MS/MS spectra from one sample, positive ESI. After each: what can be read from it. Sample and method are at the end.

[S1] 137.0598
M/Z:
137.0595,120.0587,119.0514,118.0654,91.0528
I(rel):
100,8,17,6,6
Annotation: Ion C8H9O2+, likely [M+H]+ of C8H8O2; structure open. RT = 165 s

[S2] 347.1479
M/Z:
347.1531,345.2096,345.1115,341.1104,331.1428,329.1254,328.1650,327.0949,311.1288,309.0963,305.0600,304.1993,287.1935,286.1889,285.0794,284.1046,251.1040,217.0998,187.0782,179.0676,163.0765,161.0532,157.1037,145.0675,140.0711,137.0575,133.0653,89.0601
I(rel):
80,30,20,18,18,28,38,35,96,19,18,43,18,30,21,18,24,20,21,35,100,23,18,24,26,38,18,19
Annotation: Fragments with one fitting formula: 89.0601 C4H9O2+. Possible markers: 89.0601 (polyethylene glycol unit). RT = 170 s

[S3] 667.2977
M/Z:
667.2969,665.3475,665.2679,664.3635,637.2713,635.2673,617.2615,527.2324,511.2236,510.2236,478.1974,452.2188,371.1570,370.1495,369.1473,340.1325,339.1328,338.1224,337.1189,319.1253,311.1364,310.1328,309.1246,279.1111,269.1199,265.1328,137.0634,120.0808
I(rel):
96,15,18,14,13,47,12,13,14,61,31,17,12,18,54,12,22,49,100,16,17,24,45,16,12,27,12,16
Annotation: Losses from the precursor: CH4O to 635.2673. Fragments with one fitting formula: 120.0808 C8H10N+. Possible markers: 120.0808 (phenylalanine immonium). RT = 171 s

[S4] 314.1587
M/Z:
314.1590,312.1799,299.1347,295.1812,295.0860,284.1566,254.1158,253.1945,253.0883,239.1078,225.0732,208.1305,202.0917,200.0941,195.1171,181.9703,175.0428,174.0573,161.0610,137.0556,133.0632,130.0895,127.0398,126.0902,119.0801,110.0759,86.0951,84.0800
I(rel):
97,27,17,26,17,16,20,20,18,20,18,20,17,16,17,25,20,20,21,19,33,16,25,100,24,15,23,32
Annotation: Fragments with one fitting formula: 86.0951 C5H12N+, 84.0800 C5H10N+. Possible markers: 84.0800 (lysine or pipecolate immonium). RT = 175 s

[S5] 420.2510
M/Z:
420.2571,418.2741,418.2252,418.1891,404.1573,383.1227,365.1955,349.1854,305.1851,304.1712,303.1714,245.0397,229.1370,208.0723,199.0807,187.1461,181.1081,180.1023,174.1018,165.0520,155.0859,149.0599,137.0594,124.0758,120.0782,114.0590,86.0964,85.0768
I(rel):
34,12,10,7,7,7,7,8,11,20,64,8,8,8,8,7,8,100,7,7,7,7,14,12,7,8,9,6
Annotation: Fragments with one fitting formula: 155.0859 C12H11+, 86.0964 C5H12N+, 85.0768 C4H9N2+. Candidate ion formulas, none certain: C18H40NNaO6P+ (score 0.09, explains 76%). RT = 177 s

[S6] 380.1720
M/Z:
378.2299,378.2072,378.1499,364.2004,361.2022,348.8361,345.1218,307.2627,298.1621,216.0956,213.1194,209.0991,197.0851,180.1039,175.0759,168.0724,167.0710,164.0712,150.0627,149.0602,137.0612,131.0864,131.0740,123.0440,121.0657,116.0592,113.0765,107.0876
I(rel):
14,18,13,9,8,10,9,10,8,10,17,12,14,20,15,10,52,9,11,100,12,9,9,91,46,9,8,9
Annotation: Ion formula probably C19H26NO7+. Estimated probability 0.84. RT = 178 s

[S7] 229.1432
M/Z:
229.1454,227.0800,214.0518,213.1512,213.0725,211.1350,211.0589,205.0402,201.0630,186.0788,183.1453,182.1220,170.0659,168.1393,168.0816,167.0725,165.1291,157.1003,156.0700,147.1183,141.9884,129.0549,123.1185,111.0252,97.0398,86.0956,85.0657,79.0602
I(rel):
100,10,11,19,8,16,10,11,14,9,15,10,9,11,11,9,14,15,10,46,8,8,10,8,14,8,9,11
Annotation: Fragments with one fitting formula: 168.1393 C10H18NO+, 86.0956 C5H12N+, 85.0657 C5H9O+. Possible markers: 86.0956 (leucine or isoleucine immonium). RT = 178 s

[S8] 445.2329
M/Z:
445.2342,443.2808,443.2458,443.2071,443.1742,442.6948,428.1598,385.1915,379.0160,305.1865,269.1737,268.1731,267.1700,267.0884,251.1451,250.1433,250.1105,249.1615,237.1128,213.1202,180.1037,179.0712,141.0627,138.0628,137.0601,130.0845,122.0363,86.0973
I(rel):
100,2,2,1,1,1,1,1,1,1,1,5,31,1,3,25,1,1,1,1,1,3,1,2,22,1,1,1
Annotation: Tentatively JBIR-94, COc1cc(CCC(=O)NCCCCNC(=O)CCc2ccc(O)c(OC)c2)ccc1O (C24H32N2O6, [M+H]+). Class: Phenols. Estimated probability 0.65. RT = 179 s.
Ranked candidates for C24H32N2O6 [M+H]+: JBIR-94, COc1cc(CCC(=O)NCCCCNC(=O)CCc2ccc(O)c(OC)c2)ccc1O: 0.65; none of these: 0.35

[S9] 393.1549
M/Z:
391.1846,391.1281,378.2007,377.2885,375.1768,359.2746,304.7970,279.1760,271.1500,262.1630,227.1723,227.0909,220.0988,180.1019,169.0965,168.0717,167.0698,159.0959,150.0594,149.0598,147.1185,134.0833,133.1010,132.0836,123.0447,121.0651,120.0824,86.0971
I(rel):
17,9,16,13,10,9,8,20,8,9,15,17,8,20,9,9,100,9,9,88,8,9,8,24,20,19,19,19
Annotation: Fragments with one fitting formula: 133.1010 C10H13+, 123.0447 C7H7O2+, 86.0971 C5H12N+. Possible markers: 86.0971 (leucine or isoleucine immonium). RT = 180 s

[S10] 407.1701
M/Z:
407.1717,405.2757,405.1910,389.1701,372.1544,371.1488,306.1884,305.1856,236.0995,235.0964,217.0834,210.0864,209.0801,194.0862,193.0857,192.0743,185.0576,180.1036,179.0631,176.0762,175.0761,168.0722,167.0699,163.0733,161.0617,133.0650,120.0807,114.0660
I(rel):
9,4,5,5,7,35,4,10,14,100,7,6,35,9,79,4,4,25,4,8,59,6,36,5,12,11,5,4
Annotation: Losses from the precursor: 2 H2O to 371.1488. Ion C21H27O8+, likely [M+H]+ of C21H26O8; structure open. Estimated probability 0.89. RT = 180 s

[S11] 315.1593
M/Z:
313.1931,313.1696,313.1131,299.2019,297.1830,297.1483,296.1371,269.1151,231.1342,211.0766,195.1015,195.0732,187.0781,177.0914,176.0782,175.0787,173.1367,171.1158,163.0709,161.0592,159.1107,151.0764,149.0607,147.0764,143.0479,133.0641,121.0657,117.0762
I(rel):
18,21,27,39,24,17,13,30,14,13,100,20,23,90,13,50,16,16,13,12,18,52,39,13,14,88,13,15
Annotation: Losses from the precursor: H2O to 297.1483. Ion C19H23O4+, likely [M+H]+ of C19H22O4; structure open. RT = 186 s

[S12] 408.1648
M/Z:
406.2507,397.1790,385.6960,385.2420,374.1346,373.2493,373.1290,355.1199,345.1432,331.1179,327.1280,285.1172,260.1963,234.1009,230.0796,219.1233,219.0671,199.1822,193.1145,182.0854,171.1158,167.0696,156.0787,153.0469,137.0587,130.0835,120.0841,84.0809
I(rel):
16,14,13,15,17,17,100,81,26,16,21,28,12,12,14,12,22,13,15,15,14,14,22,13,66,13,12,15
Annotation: Losses from the precursor: H2O + NH3 to 373.1290. Ion formula probably C20H26NO8+. Estimated probability 0.88. RT = 189 s

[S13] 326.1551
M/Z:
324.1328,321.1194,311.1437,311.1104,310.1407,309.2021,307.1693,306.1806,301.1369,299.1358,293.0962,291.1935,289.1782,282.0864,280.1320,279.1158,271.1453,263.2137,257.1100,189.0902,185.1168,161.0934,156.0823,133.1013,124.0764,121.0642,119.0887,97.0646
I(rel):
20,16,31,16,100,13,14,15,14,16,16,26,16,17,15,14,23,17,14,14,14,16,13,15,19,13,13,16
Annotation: Fragments with one fitting formula: 133.1013 C10H13+, 124.0764 C7H10NO+. RT = 191 s

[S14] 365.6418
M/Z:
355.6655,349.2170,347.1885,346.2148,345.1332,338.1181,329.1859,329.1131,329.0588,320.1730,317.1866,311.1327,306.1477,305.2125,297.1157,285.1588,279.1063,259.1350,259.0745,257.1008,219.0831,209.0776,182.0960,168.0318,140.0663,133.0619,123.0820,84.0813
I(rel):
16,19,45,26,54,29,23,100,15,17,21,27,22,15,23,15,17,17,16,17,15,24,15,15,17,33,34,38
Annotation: Fragments with one fitting formula: 84.0813 C5H10N+. Possible markers: 84.0813 (lysine or pipecolate immonium). RT = 191 s

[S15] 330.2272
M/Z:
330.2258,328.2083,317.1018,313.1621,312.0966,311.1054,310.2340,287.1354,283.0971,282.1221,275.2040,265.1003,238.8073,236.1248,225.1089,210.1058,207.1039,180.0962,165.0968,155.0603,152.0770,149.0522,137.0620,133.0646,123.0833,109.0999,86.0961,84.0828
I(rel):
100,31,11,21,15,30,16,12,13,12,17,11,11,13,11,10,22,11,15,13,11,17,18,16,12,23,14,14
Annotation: Ion formula probably C17H32NO5+. The call may need more than this one scan. Much of the strong signal is not assigned to this ion. RT = 192 s

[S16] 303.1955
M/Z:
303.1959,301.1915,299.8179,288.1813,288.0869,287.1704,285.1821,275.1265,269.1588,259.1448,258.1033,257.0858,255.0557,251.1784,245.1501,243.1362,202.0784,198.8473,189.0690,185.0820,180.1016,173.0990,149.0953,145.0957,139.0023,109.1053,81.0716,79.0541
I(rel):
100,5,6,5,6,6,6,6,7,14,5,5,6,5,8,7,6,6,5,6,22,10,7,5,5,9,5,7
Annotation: Fragments with one fitting formula: 79.0541 C6H7+. RT = 195 s

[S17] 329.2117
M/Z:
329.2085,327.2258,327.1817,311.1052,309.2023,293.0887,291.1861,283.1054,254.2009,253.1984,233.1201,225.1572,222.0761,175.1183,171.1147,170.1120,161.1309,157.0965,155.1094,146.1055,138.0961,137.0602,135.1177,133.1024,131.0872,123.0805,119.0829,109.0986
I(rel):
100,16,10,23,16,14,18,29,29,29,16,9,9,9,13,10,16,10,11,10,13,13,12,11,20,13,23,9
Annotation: Ion formula probably C21H29O3+. RT = 196 s

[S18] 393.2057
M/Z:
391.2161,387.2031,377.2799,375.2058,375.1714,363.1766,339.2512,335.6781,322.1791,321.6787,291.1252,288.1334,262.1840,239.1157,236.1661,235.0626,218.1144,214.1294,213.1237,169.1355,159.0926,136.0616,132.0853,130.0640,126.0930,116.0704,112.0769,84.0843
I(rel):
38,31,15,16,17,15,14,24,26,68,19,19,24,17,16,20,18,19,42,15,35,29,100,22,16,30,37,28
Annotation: Fragments with one fitting formula: 116.0704 C5H10NO2+, 112.0769 C6H10NO+. RT = 199 s

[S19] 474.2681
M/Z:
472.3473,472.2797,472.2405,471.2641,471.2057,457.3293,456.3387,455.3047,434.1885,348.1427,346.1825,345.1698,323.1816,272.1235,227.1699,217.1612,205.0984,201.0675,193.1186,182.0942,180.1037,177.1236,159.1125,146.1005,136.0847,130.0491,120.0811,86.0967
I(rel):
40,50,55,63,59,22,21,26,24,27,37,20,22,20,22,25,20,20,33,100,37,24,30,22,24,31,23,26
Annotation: Fragments with one fitting formula: 120.0811 C8H10N+, 86.0967 C5H12N+. Possible markers: 120.0811 (phenylalanine immonium), 86.0967 (leucine or isoleucine immonium). RT = 202 s

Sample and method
Sample origin: Mus musculus
Mass spectrometer: maXis
Study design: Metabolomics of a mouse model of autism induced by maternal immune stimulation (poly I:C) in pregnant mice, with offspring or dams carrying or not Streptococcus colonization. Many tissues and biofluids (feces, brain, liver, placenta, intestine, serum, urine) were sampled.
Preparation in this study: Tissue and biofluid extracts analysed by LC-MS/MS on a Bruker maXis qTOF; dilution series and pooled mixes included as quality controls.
Treatment: poly I:C, Streptococcus
Material: cecum
Project: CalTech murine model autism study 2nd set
